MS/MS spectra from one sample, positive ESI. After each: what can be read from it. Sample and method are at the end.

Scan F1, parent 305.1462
- 70-100%: 146.0594 [C9H8NO+]
- 30-70%: 174.0552 [C10H8NO2+]
- 10-30%: 128.0496 [C9H6N+]	259.1450 [C15H19N2O2+]
- 0-10%: 147.0626	130.0641 [C9H8N+]	126.0899 [C7H12NO+]	118.0645 [C8H8N+]	116.0696 [C5H10NO2+]	120.0800	98.0954 [C6H12N+]	175.0581	132.0446 [C8H6NO+]	169.1335 [C9H17N2O+]	146.0256	144.0816 [C10H10N+]	158.0600	165.1035	132.1009	110.0702	157.0772	170.0601
ID: C16H21N2O4+; most likely C16H20N2O4 as [M+H]+. No structure assigned. Confidence 0.81. Retention 5.0 min.

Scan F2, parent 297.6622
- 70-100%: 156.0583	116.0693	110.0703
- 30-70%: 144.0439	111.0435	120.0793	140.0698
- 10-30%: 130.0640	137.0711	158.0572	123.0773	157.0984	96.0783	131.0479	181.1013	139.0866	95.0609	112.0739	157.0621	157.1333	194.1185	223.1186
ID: Low-mass fragments fit 95.0609 C5H7N2+. Retention 5.1 min.

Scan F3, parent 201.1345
- 70-100%: 158.0836	201.1377 [C13H17N2+ precursor]
- 30-70%: 118.0645 [C8H8N+]
- 10-30%: 154.0728	98.0582	130.0660 [C9H8N+]	117.0558	157.0741 [C10H9N2+]	155.0609	171.0932
- 0-10%: 95.0586 [C5H7N2+]	159.0885	145.0755 [C9H9N2+]	115.0514	126.0447	127.0549 [C10H7+]	104.0484 [C7H6N+]	107.0690	114.0459	182.0813	116.9767	170.0686
ID: Ion formula probably C13H17N2+. Confidence 0.68. Retention 5.1 min.

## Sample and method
Organism: Photorhabdus or Xenorhabdus
MS platform: impact
Preparation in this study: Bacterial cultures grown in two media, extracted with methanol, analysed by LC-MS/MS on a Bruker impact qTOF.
Sample: method: Bruker impact qTOF LC-MS/MS; extract: methanol; material: bacterial culture extract
Study: PhotoXeno Thai screen
